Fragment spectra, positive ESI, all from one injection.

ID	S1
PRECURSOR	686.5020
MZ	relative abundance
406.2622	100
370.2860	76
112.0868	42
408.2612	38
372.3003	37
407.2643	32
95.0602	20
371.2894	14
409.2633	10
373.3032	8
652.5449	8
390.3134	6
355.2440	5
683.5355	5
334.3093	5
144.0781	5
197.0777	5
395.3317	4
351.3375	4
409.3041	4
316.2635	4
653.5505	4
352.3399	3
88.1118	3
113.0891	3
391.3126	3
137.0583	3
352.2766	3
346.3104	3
Fragments with one fitting formula: 112.0868 C5H10N3+, 95.0602 C5H7N2+. It comes off at 541 s.

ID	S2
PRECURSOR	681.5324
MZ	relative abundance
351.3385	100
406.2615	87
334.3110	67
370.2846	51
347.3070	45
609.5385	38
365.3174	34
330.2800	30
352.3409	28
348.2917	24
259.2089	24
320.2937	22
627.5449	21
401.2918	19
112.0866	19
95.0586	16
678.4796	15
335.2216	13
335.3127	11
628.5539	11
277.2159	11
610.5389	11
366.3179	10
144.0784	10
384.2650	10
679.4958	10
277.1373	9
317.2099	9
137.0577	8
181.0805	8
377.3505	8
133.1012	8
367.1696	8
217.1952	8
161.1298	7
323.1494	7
Fragments with one fitting formula: 133.1012 C10H13+, 112.0866 C5H10N3+. It comes off at 543 s.

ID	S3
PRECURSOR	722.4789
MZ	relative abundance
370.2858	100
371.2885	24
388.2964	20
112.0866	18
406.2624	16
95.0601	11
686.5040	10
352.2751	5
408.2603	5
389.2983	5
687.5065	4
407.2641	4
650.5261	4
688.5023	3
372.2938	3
Fragments with one fitting formula: 112.0866 C5H10N3+, 95.0601 C5H7N2+. It comes off at 542 s.

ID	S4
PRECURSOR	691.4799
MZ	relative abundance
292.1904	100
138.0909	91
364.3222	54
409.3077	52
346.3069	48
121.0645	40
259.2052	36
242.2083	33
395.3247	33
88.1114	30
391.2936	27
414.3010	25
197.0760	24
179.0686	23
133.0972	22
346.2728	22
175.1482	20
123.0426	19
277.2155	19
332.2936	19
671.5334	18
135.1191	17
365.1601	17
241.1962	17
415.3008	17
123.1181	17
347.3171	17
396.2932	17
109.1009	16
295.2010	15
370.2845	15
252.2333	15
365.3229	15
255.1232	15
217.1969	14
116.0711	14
Fragments with one fitting formula: 138.0909 C8H12NO+, 133.0972 C5H13N2O2+, 121.0645 C8H9O+, 116.0711 C5H10NO2+, 109.1009 C8H13+, 88.1114 C5H14N+. It comes off at 532 s.

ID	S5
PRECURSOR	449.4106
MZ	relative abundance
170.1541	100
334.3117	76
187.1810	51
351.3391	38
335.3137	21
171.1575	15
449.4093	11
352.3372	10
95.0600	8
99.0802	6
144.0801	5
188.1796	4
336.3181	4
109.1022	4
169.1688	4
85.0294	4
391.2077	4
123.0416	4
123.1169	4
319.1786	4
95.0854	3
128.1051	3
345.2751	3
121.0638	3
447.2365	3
C28H53N2O2+; most likely C28H52N2O2 as [M+H]+. No structure assigned. Estimated probability 0.89. It comes off at 527 s.
Fragment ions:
- 95.0600 C5H7N2+
- 99.0802 C6H11O+
- 144.0801 C10H10N+
- 169.1688 C10H21N2+
- 170.1541 C10H20NO+
- 187.1810 C10H23N2O+
- 449.4093 precursor

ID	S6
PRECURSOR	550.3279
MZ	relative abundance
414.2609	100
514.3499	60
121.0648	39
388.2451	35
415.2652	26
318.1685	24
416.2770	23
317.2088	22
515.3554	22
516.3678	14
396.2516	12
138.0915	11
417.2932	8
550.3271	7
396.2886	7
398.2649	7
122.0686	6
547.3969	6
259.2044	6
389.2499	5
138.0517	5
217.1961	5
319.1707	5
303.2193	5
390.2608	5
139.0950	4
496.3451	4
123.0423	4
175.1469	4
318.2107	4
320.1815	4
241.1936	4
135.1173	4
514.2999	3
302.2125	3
Neutral losses: HCl to 514.3499. Fragments with one fitting formula: 138.0915 C8H12NO+, 121.0648 C8H9O+. It comes off at 541 s.

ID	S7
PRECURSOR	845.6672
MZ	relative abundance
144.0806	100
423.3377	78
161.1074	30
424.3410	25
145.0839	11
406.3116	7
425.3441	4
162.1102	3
The ion at 423.3377 would be the monomer if this is a proton-bound dimer. Fragments with one fitting formula: 161.1074 C10H13N2+, 144.0806 C10H10N+. It comes off at 537 s.

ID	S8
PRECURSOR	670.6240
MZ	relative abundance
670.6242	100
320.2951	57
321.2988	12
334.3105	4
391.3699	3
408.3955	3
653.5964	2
Candidate ion formulas, none certain: C43H80N3O2+ (57% of fragment height). The first would be C43H79N3O2 as [M+H]+. Under C43H80N3O2+: fragments: 334.3105 C22H40NO+, 320.2951 C21H38NO+. It comes off at 531 s.

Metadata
Mass spectrometer: maXis
Study design: Crude synthetic mixtures of N-acyl amides, made with fatty acids of different chain lengths and unsaturation, were analysed by LC-MS/MS. The spectra serve as reference standards for reverse metabolomics searches of public datasets. There is no biological comparison.
Method: LC-MS/MS positive mode, maXis Q-ToF
Material: synthetic N-acyl amide mixture from C18:2 fatty acid
Run type: standard
Dataset: Synthetic mixtures of acyl amides
